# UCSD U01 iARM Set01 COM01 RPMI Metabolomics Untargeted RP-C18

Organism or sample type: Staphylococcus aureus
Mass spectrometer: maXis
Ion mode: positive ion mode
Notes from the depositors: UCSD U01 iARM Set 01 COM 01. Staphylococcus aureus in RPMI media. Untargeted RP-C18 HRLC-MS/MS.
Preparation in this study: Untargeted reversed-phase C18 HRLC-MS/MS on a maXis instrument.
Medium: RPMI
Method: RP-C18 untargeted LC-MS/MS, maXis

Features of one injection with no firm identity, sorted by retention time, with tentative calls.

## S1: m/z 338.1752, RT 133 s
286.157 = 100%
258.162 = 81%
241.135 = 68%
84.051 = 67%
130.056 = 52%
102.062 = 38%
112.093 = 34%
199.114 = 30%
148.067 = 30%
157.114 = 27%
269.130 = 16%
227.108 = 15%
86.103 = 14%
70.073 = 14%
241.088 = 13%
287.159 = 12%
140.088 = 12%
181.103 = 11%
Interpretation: Tentative formulas, best first: C14H29NO6P+ (score 0.15, explains 64%). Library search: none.

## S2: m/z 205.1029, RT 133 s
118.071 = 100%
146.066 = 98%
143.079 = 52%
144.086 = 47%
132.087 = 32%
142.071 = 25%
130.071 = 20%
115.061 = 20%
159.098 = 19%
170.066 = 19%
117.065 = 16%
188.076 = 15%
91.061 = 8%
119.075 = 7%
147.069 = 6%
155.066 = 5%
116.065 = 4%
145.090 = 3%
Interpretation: Neutral losses: NH3 to 188.076, H2O + NH3 to 170.066, CH2O2 to 159.098, C2H5NO2 to 130.071. No confident formula. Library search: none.

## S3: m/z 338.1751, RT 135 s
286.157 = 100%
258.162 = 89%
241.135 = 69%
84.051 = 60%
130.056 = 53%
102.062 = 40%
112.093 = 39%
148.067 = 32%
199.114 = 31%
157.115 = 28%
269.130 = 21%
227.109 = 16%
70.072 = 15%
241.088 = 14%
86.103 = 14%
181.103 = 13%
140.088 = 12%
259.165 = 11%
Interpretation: Tentative formulas, best first: C14H29NO6P+ (score 0.18, explains 61%). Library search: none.

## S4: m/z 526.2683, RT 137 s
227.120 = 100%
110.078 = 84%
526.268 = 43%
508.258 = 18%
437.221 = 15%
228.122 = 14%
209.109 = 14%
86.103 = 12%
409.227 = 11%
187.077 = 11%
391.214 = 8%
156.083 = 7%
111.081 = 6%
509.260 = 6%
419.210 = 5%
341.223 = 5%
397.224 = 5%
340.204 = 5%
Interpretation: Ion formula probably C22H36N7O8+. A better scan would help confirm this. Confidence 0.71.
Candidates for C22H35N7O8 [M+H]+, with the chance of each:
CC(C)CC(NC(=O)CNC(=O)C(N)CCC(=O)O)C(=O)NC(Cc1cnc[nH]1)C(=O)NC(C)C(=O)O 0.15
not listed 0.85
Annotated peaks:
m/z 209.109 C14H13N2+
m/z 227.120 C14H15N2O+
m/z 340.204 C20H26N3O2+ loss of C2H10N4O6
m/z 409.227 C16H33N4O8+ loss of C6H3N3
m/z 419.210 C17H31N4O8+ loss of C5H5N3
m/z 526.268 C22H36N7O8+ (precursor)

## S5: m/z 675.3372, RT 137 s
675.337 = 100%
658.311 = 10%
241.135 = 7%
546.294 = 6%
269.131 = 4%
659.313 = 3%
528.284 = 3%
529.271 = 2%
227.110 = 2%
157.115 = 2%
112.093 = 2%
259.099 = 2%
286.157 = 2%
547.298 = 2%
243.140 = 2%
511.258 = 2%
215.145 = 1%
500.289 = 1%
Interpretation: Likely formula C27H46N8O12 ([M+H]+, ion C27H47N8O12+). Confidence 0.86.
Candidates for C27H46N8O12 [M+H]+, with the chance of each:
CC(C)CC(NC(=O)C(CCC(=O)O)NC(=O)C(N)CCCN=C(N)N)C(=O)NC(CCC(=O)O)C(=O)NC(CCC(=O)O)C(=O)O 0.16
CCC(C)C(NC(=O)C(CCC(=O)O)NC(=O)C(N)CCCNC(=N)N)C(=O)NC(CCC(=O)O)C(=O)NC(CCC(=O)O)C(=O)O (in silico) 0.05
not listed 0.79
Annotated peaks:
m/z 215.145 C15H19O+
m/z 658.311 C27H44N7O12+ loss of NH3
m/z 675.337 C27H47N8O12+ (precursor)

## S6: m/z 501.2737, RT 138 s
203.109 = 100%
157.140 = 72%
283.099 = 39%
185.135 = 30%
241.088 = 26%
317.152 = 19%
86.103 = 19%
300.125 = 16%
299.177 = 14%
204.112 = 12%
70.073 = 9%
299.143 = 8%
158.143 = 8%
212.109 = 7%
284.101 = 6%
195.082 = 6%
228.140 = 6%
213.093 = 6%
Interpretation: Ion formula probably C21H37N6O8+. The call may need more than this one scan. Confidence 0.64.
Annotated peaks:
m/z 185.135 C14H17+
m/z 203.109 C13H15O2+
m/z 212.109 C14H14NO+
m/z 228.140 C15H18NO+
m/z 283.099 C6H15N6O7+
m/z 299.143 C10H23N2O8+
m/z 299.177 C18H23N2O2+

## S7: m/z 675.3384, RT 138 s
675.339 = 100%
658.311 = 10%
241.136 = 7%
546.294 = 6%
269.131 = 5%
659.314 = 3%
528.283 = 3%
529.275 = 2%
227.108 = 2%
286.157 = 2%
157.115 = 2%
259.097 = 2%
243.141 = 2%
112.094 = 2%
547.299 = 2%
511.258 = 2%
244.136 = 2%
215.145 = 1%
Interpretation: Likely formula C27H46N8O12 ([M+H]+, ion C27H47N8O12+). Confidence 0.86.
Candidates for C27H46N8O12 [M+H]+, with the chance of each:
CC(C)CC(NC(=O)C(CCC(=O)O)NC(=O)C(N)CCCN=C(N)N)C(=O)NC(CCC(=O)O)C(=O)NC(CCC(=O)O)C(=O)O 0.16
CCC(C)C(NC(=O)C(CCC(=O)O)NC(=O)C(N)CCCNC(=N)N)C(=O)NC(CCC(=O)O)C(=O)NC(CCC(=O)O)C(=O)O (in silico) 0.05
not listed 0.79
Annotated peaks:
m/z 215.145 C15H19O+
m/z 658.311 C27H44N7O12+ loss of NH3
m/z 675.339 C27H47N8O12+ (precursor)

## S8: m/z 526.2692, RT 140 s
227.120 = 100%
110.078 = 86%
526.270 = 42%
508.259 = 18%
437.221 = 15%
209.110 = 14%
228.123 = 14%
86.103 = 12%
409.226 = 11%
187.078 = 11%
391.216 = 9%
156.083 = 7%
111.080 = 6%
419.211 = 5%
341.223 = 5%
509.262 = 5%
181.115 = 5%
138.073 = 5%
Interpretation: Ion formula probably C22H36N7O8+. A better scan would help confirm this. Confidence 0.72.
Candidates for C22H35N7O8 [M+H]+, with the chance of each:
CC(C)CC(NC(=O)CNC(=O)C(N)CCC(=O)O)C(=O)NC(Cc1cnc[nH]1)C(=O)NC(C)C(=O)O 0.15
not listed 0.85
Annotated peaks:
m/z 209.110 C14H13N2+
m/z 227.120 C14H15N2O+
m/z 391.216 C16H31N4O7+ loss of C6H5N3O
m/z 409.226 C16H33N4O8+ loss of C6H3N3
m/z 419.211 C17H31N4O8+ loss of C5H5N3

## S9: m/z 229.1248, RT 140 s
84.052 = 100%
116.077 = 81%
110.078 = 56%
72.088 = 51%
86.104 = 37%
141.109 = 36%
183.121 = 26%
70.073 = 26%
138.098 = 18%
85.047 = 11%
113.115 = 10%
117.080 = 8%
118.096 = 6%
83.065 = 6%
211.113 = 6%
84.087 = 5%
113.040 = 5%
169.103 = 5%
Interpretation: Neutral losses: CH2O2 to 183.121. Small ions: 118.096 C4H12N3O+. No confident formula. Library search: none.

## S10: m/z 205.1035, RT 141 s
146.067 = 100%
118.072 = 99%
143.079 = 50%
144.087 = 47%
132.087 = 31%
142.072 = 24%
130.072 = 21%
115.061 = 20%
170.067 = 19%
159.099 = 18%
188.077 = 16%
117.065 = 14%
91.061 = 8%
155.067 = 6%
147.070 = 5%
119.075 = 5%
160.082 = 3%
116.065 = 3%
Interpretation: Neutral losses: NH3 to 188.077, H2O + NH3 to 170.067, CH2O2 to 159.099, C2H5NO2 to 130.072. No confident formula. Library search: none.

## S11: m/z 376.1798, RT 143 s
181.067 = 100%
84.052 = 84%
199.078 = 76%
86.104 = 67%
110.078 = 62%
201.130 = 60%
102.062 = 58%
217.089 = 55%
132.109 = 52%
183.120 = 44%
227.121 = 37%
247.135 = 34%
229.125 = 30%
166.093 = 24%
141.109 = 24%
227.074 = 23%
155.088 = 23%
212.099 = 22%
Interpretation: Neutral losses: C5H7NO3 to 247.135. No confident formula. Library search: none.

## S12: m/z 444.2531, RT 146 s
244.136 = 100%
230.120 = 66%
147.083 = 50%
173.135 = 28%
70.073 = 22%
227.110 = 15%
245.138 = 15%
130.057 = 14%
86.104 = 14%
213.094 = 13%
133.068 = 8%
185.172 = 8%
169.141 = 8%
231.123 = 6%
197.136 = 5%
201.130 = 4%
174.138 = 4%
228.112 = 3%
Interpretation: Tentative formulas, best first: C21H38N3O5S+ (score 0.08, explains 79%). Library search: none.

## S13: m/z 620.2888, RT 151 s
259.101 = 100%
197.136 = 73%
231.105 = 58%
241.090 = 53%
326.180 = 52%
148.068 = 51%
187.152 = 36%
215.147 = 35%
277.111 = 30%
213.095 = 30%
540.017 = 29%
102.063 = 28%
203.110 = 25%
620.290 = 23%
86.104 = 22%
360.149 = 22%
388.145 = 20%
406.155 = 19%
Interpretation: Tentative formulas, best first: C32H46NO9S+ (score 0.09, explains 81%). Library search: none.

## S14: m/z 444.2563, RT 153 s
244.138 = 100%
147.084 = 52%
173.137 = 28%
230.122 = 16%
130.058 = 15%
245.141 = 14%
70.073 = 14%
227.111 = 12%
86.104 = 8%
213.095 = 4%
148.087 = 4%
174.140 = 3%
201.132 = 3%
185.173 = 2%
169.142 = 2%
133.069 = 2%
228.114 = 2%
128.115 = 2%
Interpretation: Tentative formulas, best first: C26H38NO3S+ (score 0.10, explains 76%). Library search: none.

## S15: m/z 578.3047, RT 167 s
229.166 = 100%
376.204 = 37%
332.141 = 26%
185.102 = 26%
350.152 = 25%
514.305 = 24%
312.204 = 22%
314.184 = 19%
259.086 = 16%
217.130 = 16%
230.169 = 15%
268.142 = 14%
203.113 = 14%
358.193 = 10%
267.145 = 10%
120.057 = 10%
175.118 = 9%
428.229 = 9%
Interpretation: Ion formula probably C24H44N5O11+. This ion alone may not settle the call. Confidence 0.67.
Annotated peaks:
m/z 120.057 C6H6N3+
m/z 175.118 C6H15N4O2+
m/z 185.102 C7H13N4O2+
m/z 203.113 C7H15N4O3+
m/z 217.130 C8H17N4O3+
m/z 229.166 C10H21N4O2+
m/z 332.141 C8H22N5O9+
m/z 350.152 C8H24N5O10+
m/z 358.193 C11H28N5O8+

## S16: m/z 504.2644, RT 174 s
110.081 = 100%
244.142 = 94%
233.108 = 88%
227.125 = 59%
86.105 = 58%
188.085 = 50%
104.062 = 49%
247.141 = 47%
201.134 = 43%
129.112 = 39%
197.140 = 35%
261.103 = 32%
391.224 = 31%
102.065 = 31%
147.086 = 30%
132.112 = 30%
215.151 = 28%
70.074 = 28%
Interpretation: Small ions: 132.112 C5H14N3O+, 102.065 C3H8N3O+. No confident formula. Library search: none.

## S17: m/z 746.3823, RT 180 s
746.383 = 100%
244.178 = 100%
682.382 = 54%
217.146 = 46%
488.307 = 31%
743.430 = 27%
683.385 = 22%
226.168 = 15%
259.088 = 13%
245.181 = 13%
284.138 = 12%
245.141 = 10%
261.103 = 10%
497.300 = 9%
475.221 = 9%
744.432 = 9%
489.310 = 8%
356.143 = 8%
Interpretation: No confident formula. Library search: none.

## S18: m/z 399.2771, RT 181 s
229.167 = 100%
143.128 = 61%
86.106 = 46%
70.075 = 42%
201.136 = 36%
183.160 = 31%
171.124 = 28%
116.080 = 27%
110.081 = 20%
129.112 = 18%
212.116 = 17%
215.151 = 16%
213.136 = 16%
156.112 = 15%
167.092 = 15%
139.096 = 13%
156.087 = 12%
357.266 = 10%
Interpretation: Neutral losses: C2H2O to 357.266. Small ions: 143.128 C6H15N4+, 129.112 C5H13N4+, 116.080 C4H10N3O+. No confident formula. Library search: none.

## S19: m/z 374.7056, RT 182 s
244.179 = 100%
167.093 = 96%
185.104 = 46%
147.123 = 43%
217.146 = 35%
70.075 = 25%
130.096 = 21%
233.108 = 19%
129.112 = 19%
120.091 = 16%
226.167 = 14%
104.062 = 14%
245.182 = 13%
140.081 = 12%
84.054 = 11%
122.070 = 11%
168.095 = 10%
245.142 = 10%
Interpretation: Small ions: 147.123 C5H15N4O+, 130.096 C5H12N3O+, 129.112 C5H13N4+. No confident formula. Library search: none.

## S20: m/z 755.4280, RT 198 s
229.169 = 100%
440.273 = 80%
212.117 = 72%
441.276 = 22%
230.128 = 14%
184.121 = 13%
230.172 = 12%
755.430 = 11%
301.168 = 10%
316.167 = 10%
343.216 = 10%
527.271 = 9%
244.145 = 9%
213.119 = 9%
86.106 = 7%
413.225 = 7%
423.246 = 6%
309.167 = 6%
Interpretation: No confident formula. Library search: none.

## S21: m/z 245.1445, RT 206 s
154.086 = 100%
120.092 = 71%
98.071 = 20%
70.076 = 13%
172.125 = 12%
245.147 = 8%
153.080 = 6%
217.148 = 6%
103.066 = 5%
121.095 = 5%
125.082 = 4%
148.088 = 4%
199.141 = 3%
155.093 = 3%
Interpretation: Tentative formulas, best first: C10H21N4OS+ (score 0.54, explains 71%). The first would be C10H20N4OS as [M+H]+. Under C10H21N4OS+: peaks explained: 217.148 C9H21N4S+, 125.082 C5H9N4+, 98.071 C4H8N3+. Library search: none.

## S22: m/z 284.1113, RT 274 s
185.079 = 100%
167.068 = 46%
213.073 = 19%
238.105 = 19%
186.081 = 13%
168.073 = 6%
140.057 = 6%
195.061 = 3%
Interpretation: Neutral losses: CH2O2 to 238.105. Tentative formulas, best first: C11H19NNaO6+ (score 0.21, explains 83%). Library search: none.

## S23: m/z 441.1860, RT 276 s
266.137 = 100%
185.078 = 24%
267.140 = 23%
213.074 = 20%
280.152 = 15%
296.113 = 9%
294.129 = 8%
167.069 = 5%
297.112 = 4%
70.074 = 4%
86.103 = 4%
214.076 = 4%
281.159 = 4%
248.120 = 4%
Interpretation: No confident formula. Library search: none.

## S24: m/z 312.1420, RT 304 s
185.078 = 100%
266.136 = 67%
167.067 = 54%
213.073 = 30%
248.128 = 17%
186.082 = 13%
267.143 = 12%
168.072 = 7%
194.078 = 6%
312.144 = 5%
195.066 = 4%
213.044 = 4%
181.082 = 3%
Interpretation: Neutral losses: CH2O2 to 266.136, CH2O2 + H2O to 248.128. Tentative formulas, best first: C13H23NNaO6+ (score 0.16, explains 85%). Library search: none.

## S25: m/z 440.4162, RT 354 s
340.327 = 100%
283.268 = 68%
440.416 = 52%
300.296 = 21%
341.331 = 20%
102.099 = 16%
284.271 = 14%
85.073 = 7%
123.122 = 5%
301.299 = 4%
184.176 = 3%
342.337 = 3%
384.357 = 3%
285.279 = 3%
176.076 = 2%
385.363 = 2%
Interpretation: Ion formula probably C27H54NO3+. A better scan would help confirm this. Some main peaks are unassigned, so the spectrum may be mixed.
